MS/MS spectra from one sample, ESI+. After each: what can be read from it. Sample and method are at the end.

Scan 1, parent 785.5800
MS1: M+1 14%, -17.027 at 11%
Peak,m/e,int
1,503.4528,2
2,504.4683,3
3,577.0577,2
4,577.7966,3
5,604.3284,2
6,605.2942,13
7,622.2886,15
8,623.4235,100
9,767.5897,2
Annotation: Ion formula probably C43H82N2O8P+. This scan alone may not settle the call. Retention time: 82.0 min. Energy setting: 35.

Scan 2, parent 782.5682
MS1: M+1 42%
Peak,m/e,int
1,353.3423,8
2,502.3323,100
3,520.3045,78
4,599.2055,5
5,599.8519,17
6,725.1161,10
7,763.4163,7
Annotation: Ion formula probably C44H81NO8P+. Retention time: 82.1 min. Energy setting: 35.

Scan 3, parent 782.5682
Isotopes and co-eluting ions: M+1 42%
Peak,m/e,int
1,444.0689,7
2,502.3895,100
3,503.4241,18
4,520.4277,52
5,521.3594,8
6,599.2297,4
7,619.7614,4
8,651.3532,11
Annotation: A weak lead: PC 36:4, C44H80NO8P, [M+H]+. Retention time: 82.1 min. Energy setting: 35.
Peak formulas, by exact mass: m/z 502.3895 C31H52NO4+; m/z 503.4241 C29H60O4P+; m/z 521.3594 C27H54O7P+

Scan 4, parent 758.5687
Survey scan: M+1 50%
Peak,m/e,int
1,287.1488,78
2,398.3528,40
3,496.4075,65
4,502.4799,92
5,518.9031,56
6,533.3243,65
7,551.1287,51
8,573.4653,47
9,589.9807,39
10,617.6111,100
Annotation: A weak lead: PC 34:2, C42H80NO8P, [M+H]+. Retention time: 82.1 min. Energy setting: 35.

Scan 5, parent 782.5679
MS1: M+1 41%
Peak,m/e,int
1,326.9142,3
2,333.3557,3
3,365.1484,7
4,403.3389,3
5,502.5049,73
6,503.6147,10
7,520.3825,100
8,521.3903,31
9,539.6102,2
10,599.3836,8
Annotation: Ion formula probably C44H81NO8P+. Retention time: 82.1 min. Energy setting: 35.

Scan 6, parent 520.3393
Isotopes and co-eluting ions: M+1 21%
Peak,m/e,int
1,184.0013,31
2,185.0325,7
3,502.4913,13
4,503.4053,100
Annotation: Ion formula probably C26H51NO7P+. Some main peaks are unassigned, so the spectrum may be mixed. Retention time: 82.1 min. Energy setting: 35.

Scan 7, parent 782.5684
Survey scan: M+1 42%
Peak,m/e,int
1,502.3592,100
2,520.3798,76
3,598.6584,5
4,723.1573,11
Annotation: Ion formula probably C44H81NO8P+. Retention time: 82.1 min. Energy setting: 35.
Peak formulas, by exact mass: m/z 502.3592 C31H51O3P+•

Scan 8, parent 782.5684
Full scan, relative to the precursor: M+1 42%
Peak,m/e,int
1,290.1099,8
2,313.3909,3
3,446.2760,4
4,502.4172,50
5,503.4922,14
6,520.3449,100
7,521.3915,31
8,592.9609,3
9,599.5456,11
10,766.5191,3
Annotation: Ion formula probably C44H81NO8P+. Retention time: 82.1 min. Energy setting: 35.

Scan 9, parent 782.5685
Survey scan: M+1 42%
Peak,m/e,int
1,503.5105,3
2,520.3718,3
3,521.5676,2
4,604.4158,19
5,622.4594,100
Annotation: A weak lead: PC 36:4, C44H80NO8P, [M+H]+. Retention time: 82.2 min. Energy setting: 35.
Peak formulas, by exact mass: m/z 622.4594 C36H65NO5P+

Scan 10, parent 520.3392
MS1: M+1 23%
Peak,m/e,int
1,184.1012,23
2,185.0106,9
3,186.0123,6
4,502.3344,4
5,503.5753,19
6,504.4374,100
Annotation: Ion formula probably C26H51NO7P+. Some main peaks are unassigned, so the spectrum may be mixed. Retention time: 82.3 min. Energy setting: 35.

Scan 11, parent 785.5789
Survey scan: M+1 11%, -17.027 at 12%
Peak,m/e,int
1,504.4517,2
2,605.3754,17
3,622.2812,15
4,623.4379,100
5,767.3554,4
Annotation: A weak lead: PE 38:4, C43H78NO8P, [M+NH4]+. Retention time: 82.4 min. Energy setting: 35.
Peak formulas, by exact mass: m/z 623.4379 C31H64N2O8P+

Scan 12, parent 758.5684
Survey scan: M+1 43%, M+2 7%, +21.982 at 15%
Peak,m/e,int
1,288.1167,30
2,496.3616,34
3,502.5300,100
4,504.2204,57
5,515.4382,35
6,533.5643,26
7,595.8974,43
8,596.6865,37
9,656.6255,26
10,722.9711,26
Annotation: Ion formula probably C42H81NO8P+. This scan alone may not settle the call. Retention time: 82.4 min. Energy setting: 35.

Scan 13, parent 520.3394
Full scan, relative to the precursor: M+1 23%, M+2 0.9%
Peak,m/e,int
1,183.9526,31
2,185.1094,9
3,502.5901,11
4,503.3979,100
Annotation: Ion formula probably C26H51NO7P+. Some main peaks are unassigned, so the spectrum may be mixed. Retention time: 82.5 min. Energy setting: 35.

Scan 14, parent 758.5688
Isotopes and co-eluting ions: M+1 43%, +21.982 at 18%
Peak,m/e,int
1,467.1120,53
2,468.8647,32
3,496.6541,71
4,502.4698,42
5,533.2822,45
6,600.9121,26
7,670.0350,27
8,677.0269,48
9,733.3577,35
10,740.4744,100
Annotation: Ion formula probably C42H81NO8P+. Some main peaks are unassigned, so the spectrum may be mixed. Retention time: 82.5 min. Energy setting: 35.

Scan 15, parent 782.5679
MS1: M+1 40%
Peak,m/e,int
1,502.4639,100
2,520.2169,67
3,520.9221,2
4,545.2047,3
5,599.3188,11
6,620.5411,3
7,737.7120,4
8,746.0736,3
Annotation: A weak lead: PC 36:4, C44H80NO8P, [M+H]+. Retention time: 82.5 min. Energy setting: 35.
Peak formulas, by exact mass: m/z 502.4639 C33H60NO2+

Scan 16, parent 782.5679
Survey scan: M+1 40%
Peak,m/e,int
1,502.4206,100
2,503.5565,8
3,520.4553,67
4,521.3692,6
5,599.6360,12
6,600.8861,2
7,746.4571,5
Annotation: Ion formula probably C44H81NO8P+. This scan alone may not settle the call. Retention time: 82.5 min. Energy setting: 35.

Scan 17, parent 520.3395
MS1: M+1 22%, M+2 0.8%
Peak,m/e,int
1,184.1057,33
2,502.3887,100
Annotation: Ion formula probably C26H51NO7P+. This scan alone may not settle the call. Some main peaks are unassigned, so the spectrum may be mixed. Retention time: 82.5 min. Energy setting: 35.

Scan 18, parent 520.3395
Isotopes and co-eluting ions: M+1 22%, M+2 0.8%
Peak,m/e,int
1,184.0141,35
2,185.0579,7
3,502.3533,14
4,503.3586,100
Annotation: Ion formula probably C26H51NO7P+. Some main peaks are unassigned, so the spectrum may be mixed. Retention time: 82.5 min. Energy setting: 35.

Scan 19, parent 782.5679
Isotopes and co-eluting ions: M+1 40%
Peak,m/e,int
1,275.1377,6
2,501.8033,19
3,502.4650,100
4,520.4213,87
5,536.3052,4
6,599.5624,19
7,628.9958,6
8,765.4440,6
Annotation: Ion formula probably C44H81NO8P+. This scan alone may not settle the call. Retention time: 82.5 min. Energy setting: 35.
Peak formulas, by exact mass: m/z 599.5624 C37H75O5+

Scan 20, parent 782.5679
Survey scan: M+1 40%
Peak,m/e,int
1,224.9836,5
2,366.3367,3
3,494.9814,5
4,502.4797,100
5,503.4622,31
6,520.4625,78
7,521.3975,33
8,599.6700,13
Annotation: Ion formula probably C44H81NO8P+. This scan alone may not settle the call. Retention time: 82.5 min. Energy setting: 35.
Peak formulas, by exact mass: m/z 521.3975 C28H58O6P+

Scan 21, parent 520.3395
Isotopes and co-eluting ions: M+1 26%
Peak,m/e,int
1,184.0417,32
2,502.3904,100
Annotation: Ion formula probably C26H51NO7P+. This scan alone may not settle the call. Some main peaks are unassigned, so the spectrum may be mixed. Retention time: 82.5 min. Energy setting: 35.

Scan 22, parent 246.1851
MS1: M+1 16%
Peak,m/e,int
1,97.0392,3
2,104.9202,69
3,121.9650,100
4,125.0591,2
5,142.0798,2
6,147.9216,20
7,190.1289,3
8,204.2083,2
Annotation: Ion formula probably C16H24NO+. Some main peaks are unassigned, so the spectrum may be mixed. Retention time: 82.6 min. Energy setting: 35.

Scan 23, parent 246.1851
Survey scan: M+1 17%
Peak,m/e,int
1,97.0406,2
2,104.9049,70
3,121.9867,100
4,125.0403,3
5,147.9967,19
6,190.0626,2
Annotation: Ion formula probably C16H24NO+. Some main peaks are unassigned, so the spectrum may be mixed. Retention time: 82.6 min. Energy setting: 35.

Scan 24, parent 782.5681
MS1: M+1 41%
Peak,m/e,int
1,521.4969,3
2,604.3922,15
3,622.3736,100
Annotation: Ion formula probably C44H81NO8P+. Some main peaks are unassigned, so the spectrum may be mixed. Retention time: 82.7 min. Energy setting: 35.

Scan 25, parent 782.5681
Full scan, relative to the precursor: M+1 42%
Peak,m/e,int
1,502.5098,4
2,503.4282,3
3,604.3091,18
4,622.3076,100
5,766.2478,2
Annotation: Ion formula probably C44H81NO8P+. Some main peaks are unassigned, so the spectrum may be mixed. Retention time: 82.7 min. Energy setting: 35.

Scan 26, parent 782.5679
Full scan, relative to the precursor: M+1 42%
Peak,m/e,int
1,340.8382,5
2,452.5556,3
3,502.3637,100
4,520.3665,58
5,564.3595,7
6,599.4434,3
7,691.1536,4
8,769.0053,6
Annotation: A weak lead: PC 36:4, C44H80NO8P, [M+H]+. This scan alone may not settle the call. Retention time: 82.9 min. Energy setting: 35.
Peak formulas, by exact mass: m/z 502.3637 C27H53NO5P+; m/z 520.3665 C31H53O4P+•

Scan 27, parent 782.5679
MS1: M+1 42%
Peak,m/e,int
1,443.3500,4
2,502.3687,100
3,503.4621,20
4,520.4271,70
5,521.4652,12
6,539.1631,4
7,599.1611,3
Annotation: Ion formula probably C44H81NO8P+. Retention time: 82.9 min. Energy setting: 35.

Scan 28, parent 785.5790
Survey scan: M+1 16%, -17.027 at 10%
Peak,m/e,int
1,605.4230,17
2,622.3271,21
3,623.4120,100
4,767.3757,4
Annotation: Ion formula probably C43H82N2O8P+. Some main peaks are unassigned, so the spectrum may be mixed. Retention time: 82.9 min. Energy setting: 35.

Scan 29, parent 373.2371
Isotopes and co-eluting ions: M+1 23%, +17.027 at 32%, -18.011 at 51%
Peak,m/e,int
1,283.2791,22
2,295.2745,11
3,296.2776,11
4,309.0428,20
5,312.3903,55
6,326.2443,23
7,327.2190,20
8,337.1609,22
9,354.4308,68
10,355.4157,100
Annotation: Ion formula probably C23H33O4+. This ion alone may not settle the call. Some main peaks are unassigned, so the spectrum may be mixed. Retention time: 82.9 min. Energy setting: 35.

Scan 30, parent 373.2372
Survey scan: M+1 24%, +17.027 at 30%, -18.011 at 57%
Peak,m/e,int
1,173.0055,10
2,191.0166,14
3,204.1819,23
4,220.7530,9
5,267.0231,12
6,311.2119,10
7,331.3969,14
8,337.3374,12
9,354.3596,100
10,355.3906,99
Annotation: Ion formula probably C23H33O4+. This ion alone may not settle the call. Some main peaks are unassigned, so the spectrum may be mixed. Retention time: 82.9 min. Energy setting: 35.

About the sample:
Listed for the study as a whole: Petroselinum crispum, blank sample
MS platform: LTQ-FT (Thermo Fisher Scientific)
Sample metadata: treatment: greenhouse grown, 34S labeled; tissue: shoot; cultivar: Paramount; organism: Petroselinum crispum
Dataset: LC-MS analysis of parsley
Accession: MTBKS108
